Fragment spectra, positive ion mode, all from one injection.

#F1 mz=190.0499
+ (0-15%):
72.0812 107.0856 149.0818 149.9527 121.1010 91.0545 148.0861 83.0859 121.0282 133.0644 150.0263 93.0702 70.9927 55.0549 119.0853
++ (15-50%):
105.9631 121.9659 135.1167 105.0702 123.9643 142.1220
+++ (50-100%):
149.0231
Ion formula probably C10H8NO3+. A better scan would help confirm this. Much of the strong signal is not assigned to this ion. Observed at 3.1 min.

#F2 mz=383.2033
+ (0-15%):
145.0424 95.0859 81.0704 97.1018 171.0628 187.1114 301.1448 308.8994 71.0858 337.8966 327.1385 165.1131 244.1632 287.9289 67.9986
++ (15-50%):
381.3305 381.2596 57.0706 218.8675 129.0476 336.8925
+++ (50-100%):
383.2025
Small ions: 97.1018 C7H13+, 95.0859 C7H11+, 81.0704 C6H9+, 71.0858 C5H11+, 57.0706 C4H9+. No formula scored well. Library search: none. Observed at 3.1 min.

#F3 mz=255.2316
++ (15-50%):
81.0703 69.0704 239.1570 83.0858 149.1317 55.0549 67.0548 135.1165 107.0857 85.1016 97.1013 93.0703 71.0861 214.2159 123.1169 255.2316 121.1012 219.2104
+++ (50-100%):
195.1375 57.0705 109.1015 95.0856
Losses from the precursor: 2 H2O to 219.2104. Assigned ions: 109.1015 C8H13+, 57.0705 C4H9+. Ion formula C16H31O2+; adduct and structure open. Estimated probability 1.00. Observed at 3.1 min.

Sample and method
MS platform: Q Exactive Plus
Method: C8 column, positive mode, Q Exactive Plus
Run type: pooled QC
Data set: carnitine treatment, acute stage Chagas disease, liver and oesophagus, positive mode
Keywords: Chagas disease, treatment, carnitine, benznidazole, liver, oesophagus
